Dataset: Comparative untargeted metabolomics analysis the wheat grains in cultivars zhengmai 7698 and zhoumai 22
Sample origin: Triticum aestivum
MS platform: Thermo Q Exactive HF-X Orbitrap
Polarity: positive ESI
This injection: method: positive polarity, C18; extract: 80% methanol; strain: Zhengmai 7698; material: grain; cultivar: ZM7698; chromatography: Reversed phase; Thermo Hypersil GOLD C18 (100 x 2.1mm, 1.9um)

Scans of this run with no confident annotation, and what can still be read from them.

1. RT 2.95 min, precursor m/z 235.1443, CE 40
235.1439;79% = C13H19N2O2+ precursor
220.9062;5%
220.8847;2%
208.8854;3%
208.0280;3%
190.0174;6%
189.1046;2%
176.9844;5%
160.0757;16% = C10H10NO+
146.0601;5% = C9H8NO+
132.9954;5%
118.0864;6% = C5H12NO2+
116.9635;3%
90.9480;2%
88.0764;8% = C4H10NO+
86.0970;100% = C5H12N+
84.9602;3%
72.9377;4%
72.0814;33% = C4H10N+
58.0657;5% = C3H8N+
57.0706;2%
55.9351;4%
ID: Tentatively CC(O)CNCCc1c[nH]c2ccc(O)cc12 or a related isomer (C13H18N2O2, [M+H]+). The call may need more than this one scan. (p = 0.54) The spectrum may be mixed.
Candidates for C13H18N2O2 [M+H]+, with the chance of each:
CC(O)CNCCc1c[nH]c2ccc(O)cc12 (0.38)
CC(CO)NCCc1c[nH]c2ccc(O)cc12 (0.03)
not listed (0.59)

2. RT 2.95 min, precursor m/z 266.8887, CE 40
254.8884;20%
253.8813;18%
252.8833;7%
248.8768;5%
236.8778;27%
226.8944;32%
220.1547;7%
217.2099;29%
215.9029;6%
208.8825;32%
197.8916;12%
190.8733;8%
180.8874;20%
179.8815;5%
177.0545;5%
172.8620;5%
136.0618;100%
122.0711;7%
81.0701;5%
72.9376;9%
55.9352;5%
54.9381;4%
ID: Likely inorganic or metal-containing ion. (p = 0.80) The spectrum may be mixed.

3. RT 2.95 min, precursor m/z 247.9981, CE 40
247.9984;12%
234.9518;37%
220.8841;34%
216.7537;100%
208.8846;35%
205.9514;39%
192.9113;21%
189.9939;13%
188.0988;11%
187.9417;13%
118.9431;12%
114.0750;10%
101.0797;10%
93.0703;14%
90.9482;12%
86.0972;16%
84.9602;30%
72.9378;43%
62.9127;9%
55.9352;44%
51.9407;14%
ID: Likely inorganic or metal-containing ion. (p = 0.80)

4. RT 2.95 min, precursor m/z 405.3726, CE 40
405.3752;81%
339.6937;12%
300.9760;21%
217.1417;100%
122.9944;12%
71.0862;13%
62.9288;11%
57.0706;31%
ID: Best ion formula, uncertain: C27H49O2+. A better scan would help confirm this. Much of the strong signal is not assigned to this ion.

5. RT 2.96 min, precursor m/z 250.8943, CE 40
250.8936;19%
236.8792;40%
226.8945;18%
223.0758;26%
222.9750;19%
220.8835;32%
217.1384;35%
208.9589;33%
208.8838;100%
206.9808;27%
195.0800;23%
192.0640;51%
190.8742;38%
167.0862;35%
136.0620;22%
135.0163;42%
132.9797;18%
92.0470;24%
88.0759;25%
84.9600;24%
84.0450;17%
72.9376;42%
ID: Likely inorganic or metal-containing ion. (p = 0.80) The spectrum may be mixed.

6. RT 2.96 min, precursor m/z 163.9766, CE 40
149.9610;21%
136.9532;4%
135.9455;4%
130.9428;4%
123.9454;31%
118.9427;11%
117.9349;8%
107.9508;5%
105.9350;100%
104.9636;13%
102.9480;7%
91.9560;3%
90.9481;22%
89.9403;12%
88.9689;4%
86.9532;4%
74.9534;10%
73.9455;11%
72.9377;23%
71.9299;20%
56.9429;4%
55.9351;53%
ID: Likely inorganic or metal-containing ion. (p = 0.80)

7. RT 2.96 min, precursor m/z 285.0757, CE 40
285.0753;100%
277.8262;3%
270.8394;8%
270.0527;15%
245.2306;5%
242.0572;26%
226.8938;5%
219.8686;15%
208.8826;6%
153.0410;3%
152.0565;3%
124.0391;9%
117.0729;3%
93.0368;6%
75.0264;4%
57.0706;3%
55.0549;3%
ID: The ion is C16H13O5+.

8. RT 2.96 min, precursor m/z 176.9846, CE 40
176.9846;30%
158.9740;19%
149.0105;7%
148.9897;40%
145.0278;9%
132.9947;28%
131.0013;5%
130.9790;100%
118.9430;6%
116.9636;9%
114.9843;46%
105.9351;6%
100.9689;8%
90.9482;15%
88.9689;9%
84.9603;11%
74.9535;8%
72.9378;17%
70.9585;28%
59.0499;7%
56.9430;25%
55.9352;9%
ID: Likely inorganic or metal-containing ion. (p = 0.80)

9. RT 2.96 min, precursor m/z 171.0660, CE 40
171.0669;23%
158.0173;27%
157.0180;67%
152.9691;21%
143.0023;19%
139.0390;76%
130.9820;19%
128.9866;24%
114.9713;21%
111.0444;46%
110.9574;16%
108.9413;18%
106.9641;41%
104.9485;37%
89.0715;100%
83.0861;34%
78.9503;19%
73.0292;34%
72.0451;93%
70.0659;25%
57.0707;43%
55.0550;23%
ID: Mass differences fit C2H4O2 to 111.0444. Small ions: 111.0444 C6H7O2+, 89.0715 C3H9N2O+, 83.0861 C6H11+, 73.0292 C3H5O2+, 57.0707 C4H9+, 55.0550 C4H7+. No formula scored well. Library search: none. The spectrum may be mixed.

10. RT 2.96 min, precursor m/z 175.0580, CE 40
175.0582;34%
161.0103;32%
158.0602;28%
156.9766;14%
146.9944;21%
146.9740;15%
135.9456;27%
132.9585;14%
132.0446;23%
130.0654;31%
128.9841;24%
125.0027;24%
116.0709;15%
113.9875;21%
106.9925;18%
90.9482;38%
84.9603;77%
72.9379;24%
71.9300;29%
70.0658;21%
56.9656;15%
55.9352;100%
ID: Small ions: 70.0658 C4H8N+. Commonly read as 70.0658 (proline immonium), though other structures fit. No formula scored well. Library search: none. The spectrum may be mixed.

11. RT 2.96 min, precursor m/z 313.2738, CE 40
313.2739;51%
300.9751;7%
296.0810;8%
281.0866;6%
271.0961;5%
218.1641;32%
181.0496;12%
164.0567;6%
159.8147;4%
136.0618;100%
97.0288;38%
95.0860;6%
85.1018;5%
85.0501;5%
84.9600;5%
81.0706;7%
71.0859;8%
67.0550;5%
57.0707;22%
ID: Small ions: 97.0288 C5H5O2+, 95.0860 C7H11+, 85.1018 C6H13+, 81.0706 C6H9+, 71.0859 C5H11+, 57.0707 C4H9+. No formula scored well. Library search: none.

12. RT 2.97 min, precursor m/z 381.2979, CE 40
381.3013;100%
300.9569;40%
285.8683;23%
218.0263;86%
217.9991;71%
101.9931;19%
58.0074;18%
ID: Best ion formula, uncertain: C21H42NaO4+. The spectrum may be mixed.

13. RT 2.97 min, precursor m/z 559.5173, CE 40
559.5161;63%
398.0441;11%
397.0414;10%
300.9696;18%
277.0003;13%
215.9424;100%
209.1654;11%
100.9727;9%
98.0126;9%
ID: The ion is C34H68N2NaO2+. Another ion of the same compound would help confirm this. Much of the strong signal is not assigned to this ion.

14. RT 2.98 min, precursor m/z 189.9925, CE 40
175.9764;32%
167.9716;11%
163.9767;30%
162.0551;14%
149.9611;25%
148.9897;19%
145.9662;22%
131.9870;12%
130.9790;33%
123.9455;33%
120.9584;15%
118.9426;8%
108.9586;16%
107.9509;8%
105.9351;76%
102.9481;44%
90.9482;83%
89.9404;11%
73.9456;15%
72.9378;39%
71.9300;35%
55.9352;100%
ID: Likely inorganic or metal-containing ion. (p = 0.80)

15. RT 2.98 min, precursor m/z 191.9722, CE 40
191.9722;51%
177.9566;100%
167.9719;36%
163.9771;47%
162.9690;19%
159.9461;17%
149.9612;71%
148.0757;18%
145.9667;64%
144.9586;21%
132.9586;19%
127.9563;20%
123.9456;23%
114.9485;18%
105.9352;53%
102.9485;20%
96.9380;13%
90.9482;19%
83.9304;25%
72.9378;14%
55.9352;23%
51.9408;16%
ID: Likely inorganic or metal-containing ion. (p = 0.80) The spectrum may be mixed.

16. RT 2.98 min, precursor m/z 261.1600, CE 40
261.1601;100% = C15H21N2O2+ precursor
248.8777;2%
247.8721;1%
244.0934;2%
220.9053;1%
220.8837;3%
208.8838;4%
182.0573;1%
114.1278;1%
114.0916;7% = C6H12NO+
113.0347;1%
99.1002;1%
98.0969;43% = C6H12N+
96.0813;2% = C6H10N+
90.9482;2%
86.0970;4% = C5H12N+
84.9601;2%
84.0812;3% = C5H10N+
72.9378;6%
58.0659;1%
55.9352;3%
51.9407;1%
ID: Best ion formula, uncertain: C15H21N2O2+. The call may need more than this one scan. (p = 0.56)

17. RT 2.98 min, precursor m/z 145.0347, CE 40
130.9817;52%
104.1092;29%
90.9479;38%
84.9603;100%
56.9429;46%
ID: Likely inorganic or metal-containing ion. (p = 0.80) The spectrum may be mixed.

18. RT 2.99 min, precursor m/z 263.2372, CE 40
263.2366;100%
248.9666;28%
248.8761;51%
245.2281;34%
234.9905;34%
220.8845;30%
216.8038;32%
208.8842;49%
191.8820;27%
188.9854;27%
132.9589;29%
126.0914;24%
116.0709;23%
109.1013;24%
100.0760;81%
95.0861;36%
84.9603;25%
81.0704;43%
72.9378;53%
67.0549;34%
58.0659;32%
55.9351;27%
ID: Mass differences fit H2O to 245.2281. Small ions: 109.1013 C8H13+, 95.0861 C7H11+, 81.0704 C6H9+, 67.0549 C5H7+, 58.0659 C3H8N+. No formula scored well. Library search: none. The spectrum may be mixed.

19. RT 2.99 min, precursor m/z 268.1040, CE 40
268.1042;14% = C10H14N5O4+ precursor
137.0664;2%
136.0616;100% = C5H6N5+ protonated adenine
ID: [M+H]+ of C10H13N5O4, probably Adenosine, Nc1ncnc2c1ncn2C1OC(CO)C(O)C1O. (p = 0.75).
Candidates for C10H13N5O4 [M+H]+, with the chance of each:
Adenosine, Nc1ncnc2c1ncn2C1OC(CO)C(O)C1O (0.75)
not listed (0.25)

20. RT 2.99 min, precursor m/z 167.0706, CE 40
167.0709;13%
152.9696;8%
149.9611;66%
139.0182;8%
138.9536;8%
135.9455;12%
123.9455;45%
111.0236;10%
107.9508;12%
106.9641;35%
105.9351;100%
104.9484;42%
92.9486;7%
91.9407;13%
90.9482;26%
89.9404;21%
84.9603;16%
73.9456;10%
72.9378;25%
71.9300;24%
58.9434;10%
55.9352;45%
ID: Likely inorganic or metal-containing ion. (p = 0.80) The spectrum may be mixed.

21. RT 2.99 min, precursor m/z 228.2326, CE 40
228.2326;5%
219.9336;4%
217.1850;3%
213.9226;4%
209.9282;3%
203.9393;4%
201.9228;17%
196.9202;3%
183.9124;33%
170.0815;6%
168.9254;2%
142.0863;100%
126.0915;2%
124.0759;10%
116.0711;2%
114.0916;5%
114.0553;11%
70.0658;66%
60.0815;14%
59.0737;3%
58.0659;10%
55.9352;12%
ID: Small ions: 70.0658 C4H8N+, 60.0815 C3H10N+, 58.0659 C3H8N+. Commonly read as 70.0658 (proline immonium), though other structures fit. No formula scored well. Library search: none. The spectrum may be mixed.

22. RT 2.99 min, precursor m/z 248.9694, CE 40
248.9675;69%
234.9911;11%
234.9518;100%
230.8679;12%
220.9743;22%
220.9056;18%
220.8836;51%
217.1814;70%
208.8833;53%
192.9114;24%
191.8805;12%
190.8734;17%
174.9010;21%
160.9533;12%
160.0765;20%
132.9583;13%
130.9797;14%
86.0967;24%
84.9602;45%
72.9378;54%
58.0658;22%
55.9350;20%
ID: Likely inorganic or metal-containing ion. (p = 0.80) The spectrum may be mixed.
